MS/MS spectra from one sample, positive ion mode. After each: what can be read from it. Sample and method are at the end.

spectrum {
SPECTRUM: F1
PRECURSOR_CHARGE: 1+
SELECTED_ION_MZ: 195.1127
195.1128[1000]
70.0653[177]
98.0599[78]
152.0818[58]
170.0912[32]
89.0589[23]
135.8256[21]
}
[M+H]+ of C10H14N2O2; a weak lead is O=C1C2CCCN2C(=O)C2CCCN12 or something close to it. (p = 0.51). Retention 8.3 min.
Ranked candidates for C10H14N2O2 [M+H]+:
O=C1C2CCCN2C(=O)C2CCCN12, p=36%
C=CCC1NC(=O)C2CCCN2C1=O, p=4%
not listed, p=60%
Fragment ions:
70.0653 = C4H8N+
98.0599 = C5H8NO+ loss of C5H7NO
195.1128 = C10H15N2O2+ (precursor)

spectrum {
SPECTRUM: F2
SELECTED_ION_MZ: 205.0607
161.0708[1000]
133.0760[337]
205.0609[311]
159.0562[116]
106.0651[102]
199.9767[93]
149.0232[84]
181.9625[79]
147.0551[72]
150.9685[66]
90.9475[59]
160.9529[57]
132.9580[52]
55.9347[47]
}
Best ion formula, uncertain: C10H9N2O3+. The call may need more than this one scan. (p = 0.82). Retention 8.3 min.
Ranked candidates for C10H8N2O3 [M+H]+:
2-(2-oxoquinoxalin-1-yl)acetic acid, O=C(O)Cn1c(=O)cnc2ccccc21, p=33%
3a,5-dihydro-3H-[1,3]oxazolo[3,4-a]quinoxaline-1,4-dione, O=C1Nc2ccccc2N2C(=O)OCC12, p=6%
not listed, p=61%
Fragment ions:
106.0651 = C7H8N+ loss of C3HNO3
133.0760 = C8H9N2+ loss of C2O3
147.0551 = C8H7N2O+ loss of C2H2O2
149.0232 = C8H5O3+ loss of C2H4N2
159.0562 = C9H7N2O+ loss of CH2O2
161.0708 = C9H9N2O+ loss of CO2
205.0609 = C10H9N2O3+ (precursor)

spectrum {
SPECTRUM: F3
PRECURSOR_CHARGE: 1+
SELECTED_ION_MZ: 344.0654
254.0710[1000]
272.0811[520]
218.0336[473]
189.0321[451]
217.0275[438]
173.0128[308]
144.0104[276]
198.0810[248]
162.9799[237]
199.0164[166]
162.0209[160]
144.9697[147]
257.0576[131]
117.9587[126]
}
Reads as iron adduct ion (FeC12H20N2O6+). (p = 0.85). Retention 8.3 min.

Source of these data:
Source: Homo sapiens
Method: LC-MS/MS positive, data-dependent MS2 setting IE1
Material: plasma
Data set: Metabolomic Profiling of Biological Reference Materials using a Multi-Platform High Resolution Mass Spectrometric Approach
